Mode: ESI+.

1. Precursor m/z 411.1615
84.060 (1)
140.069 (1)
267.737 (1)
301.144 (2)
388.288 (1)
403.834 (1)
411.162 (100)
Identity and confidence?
Ion formula C18H28NaO9+; adduct and structure open. This ion alone may not settle the call. RT 5.8 min.

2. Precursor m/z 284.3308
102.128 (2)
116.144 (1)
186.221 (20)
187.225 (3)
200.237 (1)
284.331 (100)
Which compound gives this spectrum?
Best ion formula, uncertain: C19H42N+. Estimated probability 0.77. RT 5.8 min.
Assigned peaks: 102.128 = C6H16N+ loss of C13H26; 186.221 = C12H28N+ loss of C7H14; 200.237 = C13H30N+ loss of C6H12; 284.331 = C19H42N+ precursor

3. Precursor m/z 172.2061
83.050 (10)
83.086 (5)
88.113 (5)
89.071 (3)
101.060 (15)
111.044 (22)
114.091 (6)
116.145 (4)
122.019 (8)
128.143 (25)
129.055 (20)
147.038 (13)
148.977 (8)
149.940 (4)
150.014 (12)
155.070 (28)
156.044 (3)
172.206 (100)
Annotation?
Best ion formula, uncertain: C11H26N+. This spectrum alone may not be enough to confirm it. RT 5.8 min.

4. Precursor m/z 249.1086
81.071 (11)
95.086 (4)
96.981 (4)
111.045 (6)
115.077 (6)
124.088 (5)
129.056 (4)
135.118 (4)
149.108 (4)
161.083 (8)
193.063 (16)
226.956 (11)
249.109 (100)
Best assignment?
Best ion formula, uncertain: C12H18NaO4+. This scan alone may not settle the call. Estimated probability 0.76. RT 5.8 min.
Assigned peaks: 81.071 = C6H9+ loss of C6H9NaO4; 95.086 = C7H11+ loss of C5H7NaO4; 111.045 = C6H7O2+ loss of C6H11NaO2; 115.077 = C6H11O2+ loss of C6H7NaO2; 129.056 = C6H9O3+ loss of C6H9NaO; 135.118 = C10H15+ loss of C2H3NaO4; 161.083 = C7H13O4+ loss of C5H5Na; 249.109 = C12H18NaO4+ precursor

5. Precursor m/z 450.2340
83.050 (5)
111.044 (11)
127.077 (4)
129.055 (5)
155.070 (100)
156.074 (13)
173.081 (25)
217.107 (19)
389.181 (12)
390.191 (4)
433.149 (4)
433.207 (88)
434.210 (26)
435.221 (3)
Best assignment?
[M+NH4]+ of C20H32O10, probably 1,4,7,14,17,20-hexaoxacyclohexacosane-8,13,21,26-tetrone, O=C1CCCCC(=O)OCCOCCOC(=O)CCCCC(=O)OCCOCCO1. Likely class: Carboxylic acids and derivatives. Estimated probability 0.74. RT 5.8 min.
Assigned peaks: 83.050 = C5H7O+; 111.044 = C6H7O2+; 129.055 = C6H9O3+; 155.070 = C8H11O3+; 173.081 = C8H13O4+; 217.107 = C10H17O5+; 389.181 = C18H29O9+ loss of C2H7NO; 433.207 = C20H33O10+ loss of NH3
Possible structures for C20H32O10 [M+NH4]+ (probability): 1,4,7,14,17,20-hexaoxacyclohexacosane-8,13,21,26-tetrone, O=C1CCCCC(=O)OCCOCCOC(=O)CCCCC(=O)OCCOCCO1, p=0.74; not listed, p=0.26

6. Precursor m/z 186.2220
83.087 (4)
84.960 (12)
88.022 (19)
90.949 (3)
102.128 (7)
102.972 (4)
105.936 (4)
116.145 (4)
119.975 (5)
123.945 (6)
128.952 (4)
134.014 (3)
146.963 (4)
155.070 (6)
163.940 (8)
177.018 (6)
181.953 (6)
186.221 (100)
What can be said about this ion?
Ion formula C12H28N+; adduct and structure open. Possibly formed in the source. RT 5.8 min.

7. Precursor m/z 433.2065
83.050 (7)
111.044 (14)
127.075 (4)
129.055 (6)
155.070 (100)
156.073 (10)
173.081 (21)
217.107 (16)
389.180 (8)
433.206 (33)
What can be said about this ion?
Tentatively 1,4,7,14,17,20-hexaoxacyclohexacosane-8,13,21,26-tetrone, O=C1CCCCC(=O)OCCOCCOC(=O)CCCCC(=O)OCCOCCO1 (C20H32O10, [M+H]+). Likely class: Carboxylic acids and derivatives. Estimated probability 0.67. RT 5.8 min.
Assigned peaks: 83.050 = C5H7O+; 111.044 = C6H7O2+; 127.075 = C7H11O2+; 129.055 = C6H9O3+; 155.070 = C8H11O3+; 173.081 = C8H13O4+; 217.107 = C10H17O5+; 389.180 = C18H29O9+ loss of C2H4O; 433.206 = C20H33O10+ precursor
Possible structures for C20H32O10 [M+H]+ (probability): 1,4,7,14,17,20-hexaoxacyclohexacosane-8,13,21,26-tetrone, O=C1CCCCC(=O)OCCOCCOC(=O)CCCCC(=O)OCCOCCO1, p=0.67; not listed, p=0.33

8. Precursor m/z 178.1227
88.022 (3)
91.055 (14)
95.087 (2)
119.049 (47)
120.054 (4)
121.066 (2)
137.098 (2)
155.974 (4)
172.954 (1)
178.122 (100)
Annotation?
Ion formula C11H16NO+; adduct and structure open. This scan alone may not settle the call. Estimated probability 0.97. RT 5.9 min.
Assigned peaks: 91.055 = C7H7+ loss of C4H9NO; 95.087 = C7H11+ loss of C4H5NO; 119.049 = C8H7O+ loss of C3H9N; 121.066 = C8H9O+ loss of C3H7N; 137.098 = C9H13O+ loss of C2H3N; 178.122 = C11H16NO+ precursor

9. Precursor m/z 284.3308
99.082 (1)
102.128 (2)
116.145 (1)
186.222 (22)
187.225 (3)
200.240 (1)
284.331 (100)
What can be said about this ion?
Best ion formula, uncertain: C19H42N+. Estimated probability 0.77. RT 5.9 min.
Assigned peaks: 102.128 = C6H16N+ loss of C13H26; 116.145 = C7H18N+ loss of C12H24; 186.222 = C12H28N+ loss of C7H14; 284.331 = C19H42N+ precursor

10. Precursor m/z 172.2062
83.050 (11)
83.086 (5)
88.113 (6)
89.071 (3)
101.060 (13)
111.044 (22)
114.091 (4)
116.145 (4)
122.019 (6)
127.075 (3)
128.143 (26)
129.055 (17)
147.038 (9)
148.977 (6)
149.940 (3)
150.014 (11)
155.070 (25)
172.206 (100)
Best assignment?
Best ion formula, uncertain: C11H26N+. This spectrum alone may not be enough to confirm it. RT 5.9 min.

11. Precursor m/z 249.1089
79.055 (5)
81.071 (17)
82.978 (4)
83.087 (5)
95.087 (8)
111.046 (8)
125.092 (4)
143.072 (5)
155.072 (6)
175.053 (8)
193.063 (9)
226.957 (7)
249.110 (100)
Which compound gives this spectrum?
Best ion formula, uncertain: C12H18NaO4+. This scan alone may not settle the call. Estimated probability 0.76. RT 5.9 min.
Assigned peaks: 79.055 = C6H7+ loss of C6H11NaO4; 81.071 = C6H9+ loss of C6H9NaO4; 83.087 = C6H11+ loss of C6H7NaO4; 95.087 = C7H11+ loss of C5H7NaO4; 111.046 = C6H7O2+ loss of C6H11NaO2; 143.072 = C7H11O3+ loss of C5H7NaO; 155.072 = C8H11O3+ loss of C4H7NaO; 249.110 = C12H18NaO4+ precursor

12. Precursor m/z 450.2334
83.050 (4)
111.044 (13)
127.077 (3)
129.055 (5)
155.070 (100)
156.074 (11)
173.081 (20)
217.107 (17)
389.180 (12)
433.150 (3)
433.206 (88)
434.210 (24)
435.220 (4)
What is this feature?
[M+NH4]+ of C20H32O10, probably 1,4,7,14,17,20-hexaoxacyclohexacosane-8,13,21,26-tetrone, O=C1CCCCC(=O)OCCOCCOC(=O)CCCCC(=O)OCCOCCO1. Likely class: Carboxylic acids and derivatives. Estimated probability 0.74. RT 5.9 min.
Assigned peaks: 83.050 = C5H7O+; 111.044 = C6H7O2+; 129.055 = C6H9O3+; 155.070 = C8H11O3+; 173.081 = C8H13O4+; 217.107 = C10H17O5+; 389.180 = C18H29O9+ loss of C2H7NO; 433.206 = C20H33O10+ loss of NH3
Possible structures for C20H32O10 [M+NH4]+ (probability): 1,4,7,14,17,20-hexaoxacyclohexacosane-8,13,21,26-tetrone, O=C1CCCCC(=O)OCCOCCOC(=O)CCCCC(=O)OCCOCCO1, p=0.74; not listed, p=0.26

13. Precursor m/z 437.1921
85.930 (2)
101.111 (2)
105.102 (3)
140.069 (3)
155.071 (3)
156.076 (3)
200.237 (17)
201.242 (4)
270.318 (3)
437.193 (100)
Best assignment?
Best ion formula, uncertain: C24H30NaO6+. This scan alone may not settle the call. RT 5.9 min.

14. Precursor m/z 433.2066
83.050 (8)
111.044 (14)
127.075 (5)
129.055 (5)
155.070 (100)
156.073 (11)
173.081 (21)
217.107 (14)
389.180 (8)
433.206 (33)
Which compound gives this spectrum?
Tentatively 1,4,7,14,17,20-hexaoxacyclohexacosane-8,13,21,26-tetrone, O=C1CCCCC(=O)OCCOCCOC(=O)CCCCC(=O)OCCOCCO1 (C20H32O10, [M+H]+). Likely class: Carboxylic acids and derivatives. Estimated probability 0.67. RT 5.9 min.
Assigned peaks: 83.050 = C5H7O+; 111.044 = C6H7O2+; 127.075 = C7H11O2+; 129.055 = C6H9O3+; 155.070 = C8H11O3+; 173.081 = C8H13O4+; 217.107 = C10H17O5+; 389.180 = C18H29O9+ loss of C2H4O; 433.206 = C20H33O10+ precursor
Possible structures for C20H32O10 [M+H]+ (probability): 1,4,7,14,17,20-hexaoxacyclohexacosane-8,13,21,26-tetrone, O=C1CCCCC(=O)OCCOCCOC(=O)CCCCC(=O)OCCOCCO1, p=0.67; not listed, p=0.33

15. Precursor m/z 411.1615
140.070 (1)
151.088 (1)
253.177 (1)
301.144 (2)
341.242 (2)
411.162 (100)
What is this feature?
Ion formula C18H28NaO9+; adduct and structure open. This ion alone may not settle the call. RT 5.9 min.

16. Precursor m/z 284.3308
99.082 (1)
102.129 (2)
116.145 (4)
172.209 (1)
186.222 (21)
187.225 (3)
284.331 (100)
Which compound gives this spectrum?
Best ion formula, uncertain: C19H42N+. Estimated probability 0.77. RT 6.0 min.
Assigned peaks: 102.129 = C6H16N+ loss of C13H26; 116.145 = C7H18N+ loss of C12H24; 186.222 = C12H28N+ loss of C7H14; 284.331 = C19H42N+ precursor

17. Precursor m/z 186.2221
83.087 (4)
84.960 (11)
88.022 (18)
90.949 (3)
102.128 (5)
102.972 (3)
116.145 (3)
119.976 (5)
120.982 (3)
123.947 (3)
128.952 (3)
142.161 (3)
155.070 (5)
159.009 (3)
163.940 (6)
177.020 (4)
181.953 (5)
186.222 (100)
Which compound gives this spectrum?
Ion formula C12H28N+; adduct and structure open. Possibly formed in the source. RT 6.0 min.

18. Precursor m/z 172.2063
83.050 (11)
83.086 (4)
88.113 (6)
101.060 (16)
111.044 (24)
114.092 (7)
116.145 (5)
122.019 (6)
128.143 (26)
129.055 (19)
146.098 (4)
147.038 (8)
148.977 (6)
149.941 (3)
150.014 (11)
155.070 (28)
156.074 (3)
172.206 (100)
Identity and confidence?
Best ion formula, uncertain: C11H26N+. This spectrum alone may not be enough to confirm it. RT 6.0 min.

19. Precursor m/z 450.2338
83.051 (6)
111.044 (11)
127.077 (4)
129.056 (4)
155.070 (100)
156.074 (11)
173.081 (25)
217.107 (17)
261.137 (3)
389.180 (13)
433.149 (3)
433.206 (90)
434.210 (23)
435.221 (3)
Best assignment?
[M+NH4]+ of C20H32O10, probably 1,4,7,14,17,20-hexaoxacyclohexacosane-8,13,21,26-tetrone, O=C1CCCCC(=O)OCCOCCOC(=O)CCCCC(=O)OCCOCCO1. Likely class: Carboxylic acids and derivatives. Estimated probability 0.74. RT 6.0 min.
Assigned peaks: 83.051 = C5H7O+; 111.044 = C6H7O2+; 129.056 = C6H9O3+; 155.070 = C8H11O3+; 173.081 = C8H13O4+; 217.107 = C10H17O5+; 389.180 = C18H29O9+ loss of C2H7NO; 433.206 = C20H33O10+ loss of NH3
Possible structures for C20H32O10 [M+NH4]+ (probability): 1,4,7,14,17,20-hexaoxacyclohexacosane-8,13,21,26-tetrone, O=C1CCCCC(=O)OCCOCCOC(=O)CCCCC(=O)OCCOCCO1, p=0.74; not listed, p=0.26

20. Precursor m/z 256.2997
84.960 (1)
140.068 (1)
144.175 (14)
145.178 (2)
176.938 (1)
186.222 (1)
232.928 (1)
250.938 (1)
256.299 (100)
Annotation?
Ion formula C17H38N+; adduct and structure open. This scan alone may not settle the call. Estimated probability 0.97. RT 6.0 min.
Assigned peaks: 144.175 = C9H22N+ loss of C8H16; 186.222 = C12H28N+ loss of C5H10; 256.299 = C17H38N+ precursor

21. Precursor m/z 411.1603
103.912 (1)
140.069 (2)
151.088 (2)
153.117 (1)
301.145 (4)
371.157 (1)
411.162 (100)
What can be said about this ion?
Ion formula C18H28NaO9+; adduct and structure open. This ion alone may not settle the call. RT 6.0 min.

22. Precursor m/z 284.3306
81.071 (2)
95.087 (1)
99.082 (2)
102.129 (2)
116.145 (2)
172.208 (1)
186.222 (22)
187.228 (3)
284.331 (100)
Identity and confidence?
Best ion formula, uncertain: C19H42N+. Estimated probability 0.77. RT 6.1 min.
Assigned peaks: 102.129 = C6H16N+ loss of C13H26; 116.145 = C7H18N+ loss of C12H24; 172.208 = C11H26N+ loss of C8H16; 186.222 = C12H28N+ loss of C7H14; 284.331 = C19H42N+ precursor

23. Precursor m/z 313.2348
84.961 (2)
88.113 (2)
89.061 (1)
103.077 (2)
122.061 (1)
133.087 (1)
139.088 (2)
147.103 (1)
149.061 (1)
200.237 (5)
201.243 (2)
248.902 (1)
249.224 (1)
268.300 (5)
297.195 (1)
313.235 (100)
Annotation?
Fragments with one fitting formula: 89.061 C4H9O2+, 88.113 C5H14N+. RT 6.1 min.

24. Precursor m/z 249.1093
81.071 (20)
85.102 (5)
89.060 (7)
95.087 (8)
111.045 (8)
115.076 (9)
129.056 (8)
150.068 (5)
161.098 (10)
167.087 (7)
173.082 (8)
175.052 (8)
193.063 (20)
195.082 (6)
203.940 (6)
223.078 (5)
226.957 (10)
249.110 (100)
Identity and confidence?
Best ion formula, uncertain: C12H18NaO4+. This scan alone may not settle the call. Estimated probability 0.75. RT 6.1 min.
Assigned peaks: 81.071 = C6H9+ loss of C6H9NaO4; 85.102 = C6H13+ loss of C6H5NaO4; 89.060 = C4H9O2+ loss of C8H9NaO2; 95.087 = C7H11+ loss of C5H7NaO4; 111.045 = C6H7O2+ loss of C6H11NaO2; 115.076 = C6H11O2+ loss of C6H7NaO2; 129.056 = C6H9O3+ loss of C6H9NaO; 161.098 = C11H13O+ loss of CH5NaO3; 173.082 = C8H13O4+ loss of C4H5Na; 249.110 = C12H18NaO4+ precursor

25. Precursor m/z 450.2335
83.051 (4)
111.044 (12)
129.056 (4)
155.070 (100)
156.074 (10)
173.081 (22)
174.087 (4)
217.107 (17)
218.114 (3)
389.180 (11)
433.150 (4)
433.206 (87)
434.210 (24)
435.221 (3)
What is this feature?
[M+NH4]+ of C20H32O10, probably 1,4,7,14,17,20-hexaoxacyclohexacosane-8,13,21,26-tetrone, O=C1CCCCC(=O)OCCOCCOC(=O)CCCCC(=O)OCCOCCO1. Likely class: Carboxylic acids and derivatives. Estimated probability 0.74. RT 6.1 min.
Assigned peaks: 83.051 = C5H7O+; 111.044 = C6H7O2+; 155.070 = C8H11O3+; 173.081 = C8H13O4+; 217.107 = C10H17O5+; 389.180 = C18H29O9+ loss of C2H7NO; 433.206 = C20H33O10+ loss of NH3
Possible structures for C20H32O10 [M+NH4]+ (probability): 1,4,7,14,17,20-hexaoxacyclohexacosane-8,13,21,26-tetrone, O=C1CCCCC(=O)OCCOCCOC(=O)CCCCC(=O)OCCOCCO1, p=0.74; not listed, p=0.26

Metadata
Sample origin: Homo sapiens
Acquired on: Q Exactive
Preparation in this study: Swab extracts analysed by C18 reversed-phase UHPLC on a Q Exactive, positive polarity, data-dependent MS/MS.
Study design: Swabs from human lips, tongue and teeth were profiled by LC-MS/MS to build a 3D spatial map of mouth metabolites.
Method: C18 RP-UHPLC, Q Exactive, positive mode
Material: mouth swab
Dataset: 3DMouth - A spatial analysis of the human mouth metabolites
